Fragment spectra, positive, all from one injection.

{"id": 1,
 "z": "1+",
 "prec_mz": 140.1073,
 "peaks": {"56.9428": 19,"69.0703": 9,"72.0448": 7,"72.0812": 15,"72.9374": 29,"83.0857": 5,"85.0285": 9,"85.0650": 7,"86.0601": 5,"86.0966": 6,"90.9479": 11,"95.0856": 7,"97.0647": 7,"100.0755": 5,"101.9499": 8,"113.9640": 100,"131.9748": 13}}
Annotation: Tentative composition C8H14NO+. Some main peaks are unassigned, so the spectrum may be mixed. Elutes at 161 s.

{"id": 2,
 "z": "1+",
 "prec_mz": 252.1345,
 "peaks": {"59.0496": [5, "C3H7O+ (C9H11N3O2 lost)"],"70.0655": [100, "C4H8N+ (C8H10N2O3 lost)"],"72.0811": [8, "C4H10N+ (C8H8N2O3 lost)"],"84.0809": [7, "C5H10N+ (C7H8N2O3 lost)"],"94.0651": [5, "C6H8N+ (C6H10N2O3 lost)"],"97.0654": [6, "C6H9O+ (C6H9N3O2 lost)"],"109.0763": [61, "C6H9N2+ (C6H9NO3 lost)"],"127.0869": [50, "C6H11N2O+ (C6H7NO2 lost)"],"139.1243": 6,"152.1074": [6, "C9H14NO+ (C3H4N2O2 lost)"],"155.0815": [48, "C7H11N2O2+ (C5H7NO lost)"],"173.0925": [43, "C7H13N2O3+ (C5H5N lost)"],"178.0869": [5, "C10H12NO2+ (C2H6N2O lost)"],"179.1186": [7, "C10H15N2O+ (C2H3NO2 lost)"],"183.0766": [10, "C8H11N2O3+ (C4H7N lost)"],"193.0987": 5,"193.1356": 5,"205.1342": 5,"207.1127": [7, "C11H15N2O2+ (CH3NO lost)"],"207.1493": 7,"208.1456": [8, "C11H18N3O+ (CO2 lost)"],"221.1666": 5,"226.1559": 6,"233.1659": 6,"234.1492": 7,"235.1470": 8,"235.1812": 5,"252.1325": [18, "C12H18N3O3+ (precursor)"]}}
Annotation: Tentative composition C12H18N3O3+. (p = 0.82). Elutes at 161 s.

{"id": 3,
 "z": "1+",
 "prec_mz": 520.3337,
 "peaks": {"70.0655": 56,"71.0689": 4,"72.0811": 11,"84.0445": 18,"86.0602": 12,"86.0966": 23,"87.0442": [9, "C4H7O2+"],"89.0599": [100, "C4H9O2+"],"101.0712": 34,"115.0866": 8,"120.0810": 31,"127.0864": 7,"129.1028": 5,"132.1024": 10,"133.0863": [57, "C6H13O3+"],"136.0760": 47,"143.0830": 4,"155.0818": 7,"168.0770": 5,"169.1345": 5,"171.0765": 5,"177.1009": 29,"193.0976": 25,"197.1291": 10,"205.0979": 8,"221.0931": 5,"299.1709": [8, "C12H27O8+"]}}
Annotation: Tentative composition C22H50NO12+. (p = 0.79). Elutes at 162 s.

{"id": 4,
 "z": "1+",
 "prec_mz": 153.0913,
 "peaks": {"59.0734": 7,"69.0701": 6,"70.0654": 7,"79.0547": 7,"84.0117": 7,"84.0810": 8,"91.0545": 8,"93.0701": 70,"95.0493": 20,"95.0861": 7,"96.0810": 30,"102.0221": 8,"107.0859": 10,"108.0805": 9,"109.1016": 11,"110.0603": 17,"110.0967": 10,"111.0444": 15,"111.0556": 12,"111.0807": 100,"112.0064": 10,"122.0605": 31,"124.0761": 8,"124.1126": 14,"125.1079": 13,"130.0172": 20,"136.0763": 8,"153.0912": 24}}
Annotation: Losses from the precursor: C2H2O to 111.0807, C3H6 to 111.0444, CO2 to 109.1016, C2H4O2 to 93.0701. Fragments with one fitting formula: 124.0761 C7H10NO+, 122.0605 C7H8NO+, 111.0807 C7H11O+, 111.0556 C5H7N2O+, 111.0444 C6H7O2+, 110.0603 C6H8NO+, 109.1016 C8H13+, 108.0805 C7H10N+, 107.0859 C8H11+, 96.0810 C6H10N+, 95.0861 C7H11+, 95.0493 C6H7O+, 93.0701 C7H9+, 91.0545 C7H7+, 84.0810 C5H10N+, 79.0547 C6H7+, 69.0701 C5H9+. Elutes at 164 s.

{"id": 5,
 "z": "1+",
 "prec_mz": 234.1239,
 "peaks": {"70.0657": [4, "C4H8N+ (C8H8N2O2 lost)"],"84.0807": [2, "C5H10N+ (C7H6N2O2 lost)"],"97.0650": [5, "C6H9O+ (C6H7N3O lost)"],"99.0440": [1, "C5H7O2+ (C7H9N3 lost)"],"109.0763": [2, "C6H9N2+ (C6H7NO2 lost)"],"111.0442": [2, "C6H7O2+ (C6H9N3 lost)"],"111.0809": [2, "C7H11O+ (C5H5N3O lost)"],"120.0812": [8, "C8H10N+ (C4H6N2O2 lost)"],"124.0768": [2, "C7H10NO+ (C5H6N2O lost)"],"129.0920": [2, "C7H13O2+ (C5H3N3 lost)"],"163.1121": [2, "C11H15O+ (CHN3O lost)"],"171.1018": 2,"173.0819": 2,"174.0919": [7, "C11H12NO+ (CH4N2O lost)"],"176.1079": [2, "C11H14NO+ (CH2N2O lost)"],"188.1066": 3,"189.1029": [4, "C11H13N2O+ (CH3NO lost)"],"199.0959": 2,"202.1219": 2,"206.1302": [5, "C11H16N3O+ (CO lost)"],"207.1505": 2,"215.1187": 4,"216.1025": 4,"216.1390": 3,"217.1056": 2,"217.1347": 3,"219.1009": [3, "C11H13N3O2+•"],"234.1244": [100, "C12H16N3O2+ (precursor)"]}}
Annotation: Tentative composition C12H16N3O2+. (p = 0.57). Elutes at 166 s.

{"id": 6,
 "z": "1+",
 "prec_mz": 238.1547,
 "peaks": {"70.0655": [13, "C4H8N+ (C8H12N2O2 lost)"],"105.0337": [9, "C7H5O+ (C5H15N3O lost)"],"112.0755": [4, "C6H10NO+ (C6H10N2O lost)"],"139.0869": [100, "C7H11N2O+ (C5H9NO lost)"],"149.0597": [6, "C9H9O2+ (C3H11N3 lost)"],"163.0757": [5, "C10H11O2+ (C2H9N3 lost)"],"193.1339": [17, "C11H17N2O+ (CH3NO lost)"],"221.1288": [15, "C12H17N2O2+ (NH3 lost)"],"238.1559": [40, "C12H20N3O2+ (precursor)"]}}
Annotation: Tentative composition C12H20N3O2+. A better scan would help confirm this. (p = 0.76). Elutes at 166 s.

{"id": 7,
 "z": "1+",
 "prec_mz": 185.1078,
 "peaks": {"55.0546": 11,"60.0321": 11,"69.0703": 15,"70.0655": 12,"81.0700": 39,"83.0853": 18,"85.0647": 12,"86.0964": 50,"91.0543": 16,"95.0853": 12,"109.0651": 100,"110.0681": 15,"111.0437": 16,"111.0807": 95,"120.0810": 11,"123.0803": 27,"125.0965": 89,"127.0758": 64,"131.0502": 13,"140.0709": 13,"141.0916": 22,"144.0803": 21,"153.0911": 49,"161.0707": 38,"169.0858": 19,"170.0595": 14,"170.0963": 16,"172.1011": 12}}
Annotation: Fragments with one fitting formula: 170.0963 C12H12N+, 95.0853 C7H11+, 91.0543 C7H7+, 83.0853 C6H11+, 81.0700 C6H9+, 69.0703 C5H9+, 55.0546 C4H7+. Elutes at 167 s.

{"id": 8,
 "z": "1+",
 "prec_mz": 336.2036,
 "peaks": {"57.0340": [4, "C3H5O+"],"59.0497": [8, "C3H7O+"],"70.0654": 13,"85.0286": [5, "C4H5O2+"],"86.0967": 14,"95.0857": [10, "C7H11+"],"97.0650": [49, "C6H9O+"],"99.0442": [16, "C5H7O2+"],"101.0599": [43, "C5H9O2+"],"109.0650": [15, "C7H9O+"],"111.0443": [8, "C6H7O2+"],"115.0756": [33, "C6H11O2+"],"120.0811": 100,"121.0847": 5,"123.0808": [27, "C8H11O+"],"125.0602": [10, "C7H9O2+"],"127.0758": [5, "C7H11O2+"],"132.1025": 7,"137.0967": [4, "C9H13O+ (C6H17NO6 lost)"],"143.1184": 8,"145.0498": [6, "C6H9O4+ (C9H21NO3 lost)"],"157.0862": [5, "C8H13O3+ (C7H17NO4 lost)"],"169.0863": [16, "C9H13O3+ (C6H17NO4 lost)"],"177.1024": 25,"182.1183": [5, "C10H16NO2+ (C5H14O5 lost)"],"189.1238": 12,"205.0974": 12}}
Annotation: Tentative composition C15H30NO7+. A better scan would help confirm this. (p = 0.84). Elutes at 167 s.

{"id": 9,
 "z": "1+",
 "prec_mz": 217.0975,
 "peaks": {"56.0501": [3, "C3H6N+ (C9H7NO2 lost)"],"91.0544": [2, "C7H7+ (C5H6N2O2 lost)"],"95.0854": 2,"97.0645": [2, "C6H9O+ (C6H4N2O lost)"],"105.0701": [3, "C8H9+ (C4H4N2O2 lost)"],"107.0491": [3, "C7H7O+ (C5H6N2O lost)"],"111.0440": [2, "C6H7O2+ (C6H6N2 lost)"],"111.0809": 1,"113.0597": [3, "C6H9O2+ (C6H4N2 lost)"],"123.0807": [2, "C8H11O+ (C4H2N2O lost)"],"129.0702": [1, "C10H9+ (C2H4N2O2 lost)"],"131.0495": [4, "C9H7O+ (C3H6N2O lost)"],"134.0602": [4, "C8H8NO+ (C4H5NO lost)"],"137.0969": 3,"155.0706": 2,"155.1069": 2,"172.0759": [6, "C11H10NO+ (CH3NO lost)"],"172.1112": 2,"173.0818": 2,"174.0913": [1, "C11H12NO+ (HNCO lost)"],"183.1022": 3,"185.1075": 1,"189.1022": [2, "C11H13N2O+ (CO lost)"],"199.0870": [2, "C12H11N2O+ (H2O lost)"],"200.0712": [4, "C12H10NO2+ (NH3 lost)"],"200.1079": 3,"201.1122": 4,"217.0974": [100, "C12H13N2O2+ (precursor)"]}}
Annotation: Ion C12H13N2O2+, likely [M+H]+ of C12H12N2O2; structure open. (p = 0.89). Elutes at 168 s.

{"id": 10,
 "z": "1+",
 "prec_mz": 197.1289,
 "peaks": {"57.0704": [29, "C4H9+ (C6H8N2O2 lost)"],"70.0654": [48, "C4H8N+ (C6H9NO2 lost)"],"72.0811": [32, "C4H10N+ (C6H7NO2 lost)"],"74.0966": [37, "C4H12N+ (C6H5NO2 lost)"],"84.0445": [59, "C4H6NO+ (C6H11NO lost)"],"85.0478": 32,"86.0602": [49, "C4H8NO+ (C6H9NO lost)"],"86.0967": [95, "C5H12N+ (C5H5NO2 lost)"],"87.0998": 49,"91.0540": [28, "C7H7+ (C3H10N2O2 lost)"],"93.0699": [31, "C7H9+ (C3H8N2O2 lost)"],"97.0651": [97, "C6H9O+ (C4H8N2O lost)"],"98.0603": [29, "C5H8NO+ (C5H9NO lost)"],"111.0805": [36, "C7H11O+ (C3H6N2O lost)"],"114.0552": [53, "C5H8NO2+ (C5H9N lost)"],"116.0707": [36, "C5H10NO2+ (C5H7N lost)"],"117.0701": [39, "C9H9+ (CH8N2O2 lost)"],"121.1017": [29, "C9H13+ (CH4N2O2 lost)"],"123.0807": [88, "C8H11O+ (C2H6N2O lost)"],"139.0759": [52, "C8H11O2+ (C2H6N2 lost)"],"152.1070": [34, "C9H14NO+ (CH3NO lost)"],"154.1230": [69, "C9H16NO+ (HNCO lost)"],"172.0759": 53,"180.1380": 36,"182.0966": 66,"182.1176": 100,"182.1543": 67,"184.0985": 29}}
Annotation: Tentative composition C10H17N2O2+. (p = 0.88). Elutes at 168 s.

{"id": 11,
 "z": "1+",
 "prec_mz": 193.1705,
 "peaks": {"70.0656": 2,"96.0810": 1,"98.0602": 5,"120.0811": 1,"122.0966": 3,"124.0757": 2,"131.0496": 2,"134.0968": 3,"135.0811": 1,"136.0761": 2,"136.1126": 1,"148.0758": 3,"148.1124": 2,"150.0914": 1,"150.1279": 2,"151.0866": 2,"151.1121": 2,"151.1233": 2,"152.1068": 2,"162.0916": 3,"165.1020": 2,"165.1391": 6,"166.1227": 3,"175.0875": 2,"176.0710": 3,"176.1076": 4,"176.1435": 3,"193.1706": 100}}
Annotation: Tentative composition C12H21N2+. A better scan would help confirm this. Elutes at 168 s.

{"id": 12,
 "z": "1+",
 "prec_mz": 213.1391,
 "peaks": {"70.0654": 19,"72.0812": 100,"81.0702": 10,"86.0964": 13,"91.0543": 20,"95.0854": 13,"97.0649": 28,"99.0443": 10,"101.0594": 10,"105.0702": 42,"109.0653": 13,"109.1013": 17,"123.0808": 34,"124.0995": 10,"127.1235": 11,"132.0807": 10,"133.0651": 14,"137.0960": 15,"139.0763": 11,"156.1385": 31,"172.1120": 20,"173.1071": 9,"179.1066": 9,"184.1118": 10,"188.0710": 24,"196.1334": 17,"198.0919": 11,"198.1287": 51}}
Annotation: Tentative composition C14H17N2+. Elutes at 169 s.

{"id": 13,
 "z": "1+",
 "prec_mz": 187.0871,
 "peaks": {"69.0451": [4, "C3H5N2+ (C8H6O lost)"],"81.0452": [7, "C4H5N2+ (C7H6O lost)"],"81.0701": 5,"88.0757": 3,"109.0399": [58, "C5H5N2O+ (C6H6 lost)"],"109.0651": [13, "C7H9O+ (C4H2N2 lost)"],"111.0806": 4,"123.0808": 5,"125.0965": 5,"127.0506": 4,"127.0754": 5,"145.0763": [4, "C9H9N2+ (C2H2O lost)"],"153.0909": 3,"161.0711": [2, "C9H9N2O+ (C2H2 lost)"],"187.0871": [100, "C11H11N2O+ (precursor)"]}}
Annotation: Ion C11H11N2O+, likely [M+H]+ of C11H10N2O; structure open. (p = 0.76). Elutes at 169 s.

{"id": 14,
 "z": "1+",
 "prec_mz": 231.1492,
 "peaks": {"59.0495": [4, "C3H7O+ (C11H12N2 lost)"],"70.0653": [5, "C4H8N+ (C10H11NO lost)"],"72.0811": [5, "C4H10N+ (C10H9NO lost)"],"84.0807": [6, "C5H10N+ (C9H9NO lost)"],"97.0648": [7, "C6H9O+ (C8H10N2 lost)"],"99.0442": 4,"108.0801": [2, "C7H10N+ (C7H9NO lost)"],"109.0648": [4, "C7H9O+ (C7H10N2 lost)"],"109.0760": [4, "C6H9N2+ (C8H10O lost)"],"111.0805": [4, "C7H11O+ (C7H8N2 lost)"],"120.0807": [6, "C8H10N+ (C6H9NO lost)"],"121.1013": [2, "C9H13+ (C5H6N2O lost)"],"123.0802": [5, "C8H11O+ (C6H8N2 lost)"],"136.0758": [3, "C8H10NO+ (C6H9N lost)"],"155.0701": 4,"172.0759": [3, "C11H10NO+ (C3H9N lost)"],"186.0911": [7, "C12H12NO+ (C2H7N lost)"],"187.1227": [2, "C12H15N2+ (C2H4O lost)"],"199.0852": 2,"199.1223": 4,"202.0865": 3,"203.1184": [3, "C12H15N2O+ (C2H4 lost)"],"205.1331": [5, "C12H17N2O+ (C2H2 lost)"],"213.1018": 4,"213.1395": [7, "C14H17N2+ (H2O lost)"],"214.0840": 4,"214.1229": [6, "C14H16NO+ (NH3 lost)"],"231.1489": [100, "C14H19N2O+ (precursor)"]}}
Annotation: Tentative composition C14H19N2O+. (p = 0.85). Elutes at 169 s.

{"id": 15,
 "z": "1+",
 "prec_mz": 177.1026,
 "peaks": {"70.0655": [30, "C4H8N+ (C6H5NO lost)"],"82.0653": [36, "C5H8N+ (C5H5NO lost)"],"84.0811": [48, "C5H10N+ (C5H3NO lost)"],"94.0651": [33, "C6H8N+ (C4H5NO lost)"],"95.0855": [24, "C7H11+ (C3H2N2O lost)"],"96.0808": [47, "C6H10N+ (C4H3NO lost)"],"98.0604": [25, "C5H8NO+ (C5H5N lost)"],"105.0337": [32, "C7H5O+ (C3H8N2 lost)"],"108.0810": [28, "C7H10N+ (C3H3NO lost)"],"109.0763": [49, "C6H9N2+ (C4H4O lost)"],"112.0757": [71, "C6H10NO+ (C4H3N lost)"],"120.0813": [56, "C8H10N+ (C2H3NO lost)"],"122.0967": [28, "C8H12N+ (C2HNO lost)"],"123.0921": [66, "C7H11N2+ (C3H2O lost)"],"124.0760": [22, "C7H10NO+ (C3H3N lost)"],"134.0963": [67, "C9H12N+ (HNCO lost)"],"136.1125": 23,"137.0712": [25, "C7H9N2O+ (C3H4 lost)"],"137.0966": [44, "C9H13O+ (CN2 lost)"],"137.1079": 57,"138.0917": [35, "C8H12NO+ (C2HN lost)"],"148.0760": [29, "C9H10NO+ (CH3N lost)"],"151.0866": [19, "C8H11N2O+ (C2H2 lost)"],"151.1235": 46,"152.1072": 39,"161.0961": 24,"162.0916": 100,"162.1281": 37}}
Annotation: Tentative composition C10H13N2O+. (p = 0.67). Elutes at 170 s.
Structure candidates for C10H14N2O2 [M+H-H2O]+, most likely first: O=C1C2CCCN2C(=O)C2CCCN12 0.14; not listed 0.86

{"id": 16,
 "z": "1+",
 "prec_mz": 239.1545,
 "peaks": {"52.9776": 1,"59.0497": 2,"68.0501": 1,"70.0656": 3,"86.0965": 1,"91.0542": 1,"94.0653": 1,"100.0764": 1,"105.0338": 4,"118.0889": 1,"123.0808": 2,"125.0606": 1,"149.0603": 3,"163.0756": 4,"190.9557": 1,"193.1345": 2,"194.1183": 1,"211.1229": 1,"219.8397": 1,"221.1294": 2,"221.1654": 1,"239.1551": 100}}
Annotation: Tentative composition C16H19N2+. This ion alone may not settle the call. Elutes at 170 s.

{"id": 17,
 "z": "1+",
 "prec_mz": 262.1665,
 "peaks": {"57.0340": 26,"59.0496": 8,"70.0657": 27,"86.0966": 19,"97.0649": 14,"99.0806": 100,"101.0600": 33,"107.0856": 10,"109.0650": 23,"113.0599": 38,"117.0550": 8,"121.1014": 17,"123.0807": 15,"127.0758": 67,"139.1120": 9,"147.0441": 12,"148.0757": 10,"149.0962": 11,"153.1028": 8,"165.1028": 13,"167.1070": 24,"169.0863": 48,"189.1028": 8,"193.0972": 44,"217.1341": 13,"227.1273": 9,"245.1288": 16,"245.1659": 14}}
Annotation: Fragments with one fitting formula: 165.1028 C9H13N2O+, 153.1028 C8H13N2O+, 139.1120 C9H15O+, 127.0758 C7H11O2+, 117.0550 C5H9O3+, 113.0599 C6H9O2+, 101.0600 C5H9O2+, 99.0806 C6H11O+, 97.0649 C6H9O+, 86.0966 C5H12N+, 70.0657 C4H8N+, 59.0496 C3H7O+, 57.0340 C3H5O+. Elutes at 172 s.

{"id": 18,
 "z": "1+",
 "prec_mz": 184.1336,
 "peaks": {"70.0655": [20, "C4H8N+ (C6H10O2 lost)"],"72.0812": [30, "C4H10N+ (C6H8O2 lost)"],"81.0700": [14, "C6H9+ (C4H9NO2 lost)"],"84.0808": [12, "C5H10N+ (C5H8O2 lost)"],"84.9599": 22,"86.0965": [13, "C5H12N+ (C5H6O2 lost)"],"95.0857": [17, "C7H11+ (C3H7NO2 lost)"],"97.0647": [12, "C6H9O+ (C4H9NO lost)"],"101.9500": 39,"107.0858": [21, "C8H11+ (C2H7NO2 lost)"],"109.0648": [13, "C7H9O+ (C3H9NO lost)"],"110.0601": [9, "C6H8NO+ (C4H10O lost)"],"113.0598": [15, "C6H9O2+ (C4H9N lost)"],"119.9603": 15,"121.1016": [21, "C9H13+ (CH5NO2 lost)"],"123.0807": [32, "C8H11O+ (C2H7NO lost)"],"123.1168": [20, "C9H15+ (CH3NO2 lost)"],"124.0757": [9, "C7H10NO+ (C3H8O lost)"],"124.0840": 9,"125.0595": [14, "C7H9O2+ (C3H9N lost)"],"125.0966": [27, "C8H13O+ (C2H5NO lost)"],"137.0965": [12, "C9H13O+ (CH5NO lost)"],"139.1121": [14, "C9H15O+ (CH3NO lost)"],"152.1077": [17, "C9H14NO+ (CH4O lost)"],"166.0863": 14,"166.1232": [29, "C10H16NO+ (H2O lost)"],"167.1068": [14, "C10H15O2+ (NH3 lost)"],"184.1333": [100, "C10H18NO2+ (precursor)"]}}
Annotation: Composition C10H18NO2+; not identified further. (p = 0.98). Elutes at 172 s.

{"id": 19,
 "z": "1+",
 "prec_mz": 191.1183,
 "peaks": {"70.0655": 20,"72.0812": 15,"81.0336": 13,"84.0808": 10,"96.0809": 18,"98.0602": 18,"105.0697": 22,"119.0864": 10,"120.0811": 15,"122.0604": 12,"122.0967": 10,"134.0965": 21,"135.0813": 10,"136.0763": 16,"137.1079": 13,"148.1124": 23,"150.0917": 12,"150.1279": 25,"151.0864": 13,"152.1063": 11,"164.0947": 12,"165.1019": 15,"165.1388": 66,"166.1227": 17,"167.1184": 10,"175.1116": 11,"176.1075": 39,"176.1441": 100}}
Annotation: Tentative composition C11H15N2O+. Elutes at 173 s.

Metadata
Source: Homo sapiens
Acquired on: Q Exactive
This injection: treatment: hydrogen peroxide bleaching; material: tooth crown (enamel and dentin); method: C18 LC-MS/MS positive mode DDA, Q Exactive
Title: phase 3 300 human teeth samples
